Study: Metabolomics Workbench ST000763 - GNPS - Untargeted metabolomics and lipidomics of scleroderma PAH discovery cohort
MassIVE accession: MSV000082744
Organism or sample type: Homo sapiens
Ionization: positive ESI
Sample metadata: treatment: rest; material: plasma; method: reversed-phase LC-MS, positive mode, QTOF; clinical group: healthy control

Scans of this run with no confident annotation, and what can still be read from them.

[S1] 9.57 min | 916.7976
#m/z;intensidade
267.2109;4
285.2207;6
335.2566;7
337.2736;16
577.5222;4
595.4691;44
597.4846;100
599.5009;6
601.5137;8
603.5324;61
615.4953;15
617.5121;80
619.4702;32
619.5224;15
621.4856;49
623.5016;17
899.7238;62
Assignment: Composition C57H106NO7+; not identified further.

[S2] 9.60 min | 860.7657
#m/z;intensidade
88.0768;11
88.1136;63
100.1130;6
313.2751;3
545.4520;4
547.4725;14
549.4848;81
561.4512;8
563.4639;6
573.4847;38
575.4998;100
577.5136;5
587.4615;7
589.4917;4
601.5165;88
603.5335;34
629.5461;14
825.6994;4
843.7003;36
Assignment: Composition C54H102NO6+; not identified further. A better scan would help confirm this.

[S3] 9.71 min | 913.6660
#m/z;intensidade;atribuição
88.0767;3;
88.1138;8;
599.4977;8;C41H68K+
600.5029;15;C41H69K+•
601.5166;48;C39H69O4+
602.5195;100;C41H71K+•
613.4799;3;
614.4859;4;
616.4954;3;
896.7408;30;
Assignment: Best ion formula, uncertain: C57H94KO6+.

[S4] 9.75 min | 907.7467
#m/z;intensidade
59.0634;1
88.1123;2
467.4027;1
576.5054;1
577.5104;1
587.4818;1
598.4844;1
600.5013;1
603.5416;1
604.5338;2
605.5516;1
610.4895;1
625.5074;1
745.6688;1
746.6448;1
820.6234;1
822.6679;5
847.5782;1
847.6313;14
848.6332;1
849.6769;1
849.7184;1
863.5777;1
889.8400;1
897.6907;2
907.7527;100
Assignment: Best ion formula, uncertain: C57H99N2O6+. This ion alone may not settle the call.

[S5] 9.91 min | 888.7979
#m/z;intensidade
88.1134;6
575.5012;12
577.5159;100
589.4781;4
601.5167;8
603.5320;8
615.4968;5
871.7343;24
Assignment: Composition C56H106NO6+; not identified further. A better scan would help confirm this.

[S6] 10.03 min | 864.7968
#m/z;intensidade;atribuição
88.0761;3;
88.1134;30;
549.4871;2;C35H65O4+
551.5005;1;
577.5178;28;C37H69O4+
591.4956;1;
605.5491;6;C39H73O4+
847.7426;1;
864.7843;100;
Assignment: Composition C54H106NO6+; not identified further. Confidence 0.98.

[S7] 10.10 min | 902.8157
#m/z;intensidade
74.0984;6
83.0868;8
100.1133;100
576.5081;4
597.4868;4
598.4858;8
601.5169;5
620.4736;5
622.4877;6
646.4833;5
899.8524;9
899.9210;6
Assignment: Best ion formula, uncertain: C57H108NO6+. A better scan would help confirm this.

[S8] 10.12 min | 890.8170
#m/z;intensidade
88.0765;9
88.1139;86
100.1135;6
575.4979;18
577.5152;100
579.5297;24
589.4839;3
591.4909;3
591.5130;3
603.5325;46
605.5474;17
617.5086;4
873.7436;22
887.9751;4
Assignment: Composition C56H108NO6+; not identified further. A better scan would help confirm this.

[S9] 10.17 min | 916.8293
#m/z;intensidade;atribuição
88.0768;2;
88.1136;14;
100.1133;2;
601.5189;3;C39H69O4+
603.5340;9;C39H71O4+
605.5484;24;C39H73O4+
615.4984;1;
617.5141;1;
898.8406;1;
899.7646;5;
916.8190;100;
Assignment: Likely formula C58H106O6 ([M+NH4]+, ion C58H110NO6+). A better scan would help confirm this. Confidence 0.92.

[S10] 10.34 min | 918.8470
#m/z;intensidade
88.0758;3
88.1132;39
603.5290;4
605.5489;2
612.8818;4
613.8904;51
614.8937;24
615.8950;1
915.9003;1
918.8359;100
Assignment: Best ion formula, uncertain: C58H112NO6+.

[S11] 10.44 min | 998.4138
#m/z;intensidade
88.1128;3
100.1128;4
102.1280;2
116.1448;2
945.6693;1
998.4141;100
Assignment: Fragments with one fitting formula: 102.1280 C6H16N+, 100.1128 C6H14N+, 88.1128 C5H14N+.

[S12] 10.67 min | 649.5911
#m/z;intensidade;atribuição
81.0717;1;
135.1180;1;
147.1170;1;
161.1326;1;
189.1647;1;
203.1797;1;
233.2254;1;
243.2099;1;C18H27+
273.2579;1;
287.2708;1;
301.2875;1;
313.2904;1;
333.2769;1;
347.2932;2;C23H39O2+
355.3326;1;
361.3092;11;C24H41O2+
369.3502;22;C27H45+
373.3095;5;C25H41O2+
375.3172;1;
387.3229;1;
401.3411;1;
415.3551;1;
441.3725;1;C30H49O2+
455.3873;1;C31H51O2+
483.4136;1;
537.4695;1;
562.4039;2;
649.5902;100;C45H77O2+ (precursor)
Assignment: A weak lead: CE 18:2, C45H76O2, [M+H]+. Confidence 0.57.

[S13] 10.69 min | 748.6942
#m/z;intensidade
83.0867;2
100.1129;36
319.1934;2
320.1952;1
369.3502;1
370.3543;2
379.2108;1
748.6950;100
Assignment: Best ion formula, uncertain: C51H90NO2+. Confidence 0.43.

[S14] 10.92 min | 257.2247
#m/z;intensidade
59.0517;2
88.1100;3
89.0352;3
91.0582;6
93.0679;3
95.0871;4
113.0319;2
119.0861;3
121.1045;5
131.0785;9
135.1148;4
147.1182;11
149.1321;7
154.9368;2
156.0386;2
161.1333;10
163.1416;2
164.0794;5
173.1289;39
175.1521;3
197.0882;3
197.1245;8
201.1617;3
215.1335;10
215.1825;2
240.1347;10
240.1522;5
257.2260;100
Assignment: Composition C19H29+; not identified further. A better scan would help confirm this.

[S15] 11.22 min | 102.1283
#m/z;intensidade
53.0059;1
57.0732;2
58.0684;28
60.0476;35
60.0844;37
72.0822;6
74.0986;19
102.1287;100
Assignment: Best ion formula, uncertain: C6H16N+. Some main peaks are unassigned, so the spectrum may be mixed.

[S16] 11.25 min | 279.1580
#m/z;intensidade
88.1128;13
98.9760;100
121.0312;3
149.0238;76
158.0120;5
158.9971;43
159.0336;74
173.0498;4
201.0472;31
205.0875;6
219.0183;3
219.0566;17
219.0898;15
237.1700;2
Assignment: Likely calcium adduct ion: CaC10H27N2O4+. Confidence 0.73.

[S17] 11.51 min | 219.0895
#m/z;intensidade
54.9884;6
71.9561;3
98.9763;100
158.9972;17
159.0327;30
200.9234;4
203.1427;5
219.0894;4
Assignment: Reads as metal adduct ion. Confidence 0.71.

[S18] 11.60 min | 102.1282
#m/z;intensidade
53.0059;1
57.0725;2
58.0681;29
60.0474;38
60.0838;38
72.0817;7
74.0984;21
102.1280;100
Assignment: Best ion formula, uncertain: C6H16N+. Some main peaks are unassigned, so the spectrum may be mixed.

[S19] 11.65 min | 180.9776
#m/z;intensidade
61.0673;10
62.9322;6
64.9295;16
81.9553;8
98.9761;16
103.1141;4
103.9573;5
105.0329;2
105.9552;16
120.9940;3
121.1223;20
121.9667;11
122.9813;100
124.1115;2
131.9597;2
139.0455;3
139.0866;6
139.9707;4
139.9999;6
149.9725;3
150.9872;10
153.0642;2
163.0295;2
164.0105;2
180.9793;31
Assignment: Reads as inorganic or metal-containing ion. Confidence 0.80.
